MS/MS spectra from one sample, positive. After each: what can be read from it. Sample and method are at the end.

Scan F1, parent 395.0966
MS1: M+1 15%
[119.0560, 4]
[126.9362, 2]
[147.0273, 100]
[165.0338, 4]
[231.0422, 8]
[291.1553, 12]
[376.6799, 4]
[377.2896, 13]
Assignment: Formula candidates: C12H20N4O9P+ 0.14. tR 58.3 min. CE 35.

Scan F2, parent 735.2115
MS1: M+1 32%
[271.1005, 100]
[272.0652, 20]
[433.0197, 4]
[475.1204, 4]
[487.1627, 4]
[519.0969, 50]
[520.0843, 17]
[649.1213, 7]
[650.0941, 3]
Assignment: Formula candidates: C28H40N4O17P+ 0.14; C38H41O11P2+ 0.11. tR 58.5 min. CE 35.

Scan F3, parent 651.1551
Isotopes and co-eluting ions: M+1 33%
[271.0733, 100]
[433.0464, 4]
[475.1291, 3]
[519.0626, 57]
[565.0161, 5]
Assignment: Formula candidates: C27H32NaO17+ 0.09. tR 58.7 min. CE 35.

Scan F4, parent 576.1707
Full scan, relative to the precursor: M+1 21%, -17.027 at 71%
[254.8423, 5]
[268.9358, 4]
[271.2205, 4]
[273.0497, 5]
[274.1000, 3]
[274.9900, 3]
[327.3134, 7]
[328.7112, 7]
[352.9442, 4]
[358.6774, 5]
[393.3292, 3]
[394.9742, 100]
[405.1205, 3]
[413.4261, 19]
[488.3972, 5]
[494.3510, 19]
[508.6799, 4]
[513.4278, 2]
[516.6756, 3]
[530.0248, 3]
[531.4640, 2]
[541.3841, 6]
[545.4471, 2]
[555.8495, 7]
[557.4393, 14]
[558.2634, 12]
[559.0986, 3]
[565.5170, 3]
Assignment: Formula candidates: C19H34N3O15S+ 0.21. tR 59.2 min. CE 35.

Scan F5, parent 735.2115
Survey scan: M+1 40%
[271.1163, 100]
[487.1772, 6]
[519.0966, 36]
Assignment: Formula candidates: C32H40NaO18+ 0.13. tR 59.3 min. CE 35.

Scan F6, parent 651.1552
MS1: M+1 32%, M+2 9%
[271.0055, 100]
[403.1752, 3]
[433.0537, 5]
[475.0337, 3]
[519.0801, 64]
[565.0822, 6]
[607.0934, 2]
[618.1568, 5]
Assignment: Composition C29H31O17+; not identified further. This scan alone may not settle the call. Some main peaks are unassigned, so the spectrum may be mixed. tR 59.5 min. CE 35.

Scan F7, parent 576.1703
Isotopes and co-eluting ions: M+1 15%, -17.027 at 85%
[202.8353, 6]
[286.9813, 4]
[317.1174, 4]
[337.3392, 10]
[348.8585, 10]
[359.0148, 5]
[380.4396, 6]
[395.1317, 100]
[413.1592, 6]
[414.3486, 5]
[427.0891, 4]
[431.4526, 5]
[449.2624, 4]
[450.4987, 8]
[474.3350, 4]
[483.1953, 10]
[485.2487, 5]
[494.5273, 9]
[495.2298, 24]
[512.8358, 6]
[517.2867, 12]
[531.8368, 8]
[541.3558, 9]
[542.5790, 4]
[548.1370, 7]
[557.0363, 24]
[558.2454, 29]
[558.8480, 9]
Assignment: Formula candidates: C19H34N3O15S+ 0.33. tR 60.7 min. CE 35.

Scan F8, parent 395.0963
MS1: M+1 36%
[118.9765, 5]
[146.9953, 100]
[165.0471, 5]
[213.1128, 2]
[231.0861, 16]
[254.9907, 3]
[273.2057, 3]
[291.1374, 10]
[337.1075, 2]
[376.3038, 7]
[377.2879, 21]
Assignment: Not annotated. tR 61.1 min. CE 35.

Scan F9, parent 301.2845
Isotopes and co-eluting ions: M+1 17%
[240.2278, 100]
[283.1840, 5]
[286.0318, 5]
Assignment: Tentative composition C17H37N2O2+. Some main peaks are unassigned, so the spectrum may be mixed. tR 61.3 min. CE 35.

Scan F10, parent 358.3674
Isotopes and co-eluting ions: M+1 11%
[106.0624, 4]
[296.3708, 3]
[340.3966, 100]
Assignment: Tentative composition C22H48NO2+. This scan alone may not settle the call. Some main peaks are unassigned, so the spectrum may be mixed. tR 61.8 min. CE 35.

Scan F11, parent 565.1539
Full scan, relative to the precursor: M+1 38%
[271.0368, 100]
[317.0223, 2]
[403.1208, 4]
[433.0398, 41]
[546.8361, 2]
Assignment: Formula candidates: C20H30N4O13P+ 0.12. tR 62.0 min. CE 35.

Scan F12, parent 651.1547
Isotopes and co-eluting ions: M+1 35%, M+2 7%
[271.0600, 100] "C15H11O5+"
[433.0804, 4]
[475.1956, 4]
[519.1790, 65]
[565.1757, 7]
[632.7665, 2]
Assignment: Composition C29H31O17+; not identified further. This scan alone may not settle the call. Estimated probability 0.98. tR 62.1 min. CE 35.

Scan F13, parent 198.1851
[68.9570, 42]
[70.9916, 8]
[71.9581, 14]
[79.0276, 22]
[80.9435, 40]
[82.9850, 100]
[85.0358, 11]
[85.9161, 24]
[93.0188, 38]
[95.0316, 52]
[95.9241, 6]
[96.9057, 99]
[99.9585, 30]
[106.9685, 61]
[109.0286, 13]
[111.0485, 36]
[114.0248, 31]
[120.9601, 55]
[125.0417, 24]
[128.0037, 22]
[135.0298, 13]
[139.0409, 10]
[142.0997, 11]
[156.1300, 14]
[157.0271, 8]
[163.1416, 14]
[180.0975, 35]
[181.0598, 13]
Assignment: Tentative composition C12H24NO+. Some main peaks are unassigned, so the spectrum may be mixed. tR 62.2 min. CE 35.

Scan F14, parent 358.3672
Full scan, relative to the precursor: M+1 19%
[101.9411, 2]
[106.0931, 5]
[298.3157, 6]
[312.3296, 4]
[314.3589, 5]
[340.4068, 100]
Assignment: Tentative composition C22H48NO2+. Some main peaks are unassigned, so the spectrum may be mixed. tR 62.4 min. CE 35.

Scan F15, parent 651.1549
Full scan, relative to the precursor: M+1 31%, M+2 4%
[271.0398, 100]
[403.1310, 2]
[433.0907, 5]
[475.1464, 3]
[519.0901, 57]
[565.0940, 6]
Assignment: Formula candidates: C27H32NaO17+ 0.29. tR 62.5 min. CE 35.

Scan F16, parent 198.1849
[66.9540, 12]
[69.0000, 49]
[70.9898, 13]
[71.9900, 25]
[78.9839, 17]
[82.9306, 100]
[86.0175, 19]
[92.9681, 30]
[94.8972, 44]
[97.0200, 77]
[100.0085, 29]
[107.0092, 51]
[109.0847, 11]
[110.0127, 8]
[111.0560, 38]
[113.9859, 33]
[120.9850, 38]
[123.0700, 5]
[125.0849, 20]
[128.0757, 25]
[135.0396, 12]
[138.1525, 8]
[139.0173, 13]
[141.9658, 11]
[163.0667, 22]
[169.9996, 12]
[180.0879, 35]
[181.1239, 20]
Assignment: Tentative composition C12H24NO+. Some main peaks are unassigned, so the spectrum may be mixed. tR 62.7 min. CE 35.

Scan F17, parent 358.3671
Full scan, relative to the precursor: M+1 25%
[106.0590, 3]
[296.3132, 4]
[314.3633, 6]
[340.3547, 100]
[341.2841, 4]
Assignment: Tentative composition C22H48NO2+. tR 62.8 min. CE 35.

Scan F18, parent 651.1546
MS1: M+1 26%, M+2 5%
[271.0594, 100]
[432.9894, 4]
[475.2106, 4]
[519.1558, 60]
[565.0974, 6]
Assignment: Formula candidates: C33H33O10P2+ 0.33. tR 63.4 min. CE 35.

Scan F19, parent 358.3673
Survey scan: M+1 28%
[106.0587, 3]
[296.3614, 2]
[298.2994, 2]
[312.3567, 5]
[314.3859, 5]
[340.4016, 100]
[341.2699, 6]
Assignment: Tentative composition C22H48NO2+. Some main peaks are unassigned, so the spectrum may be mixed. tR 63.8 min. CE 35.

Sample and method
Listed for the study as a whole: Petroselinum crispum, blank sample
MS platform: LTQ-FT (Thermo Fisher Scientific)
Run details: tissue: shoot; cultivar: Paramount; treatment: greenhouse grown, 15N labeled; organism: Petroselinum crispum
Data set: LC-MS analysis of parsley
Accession: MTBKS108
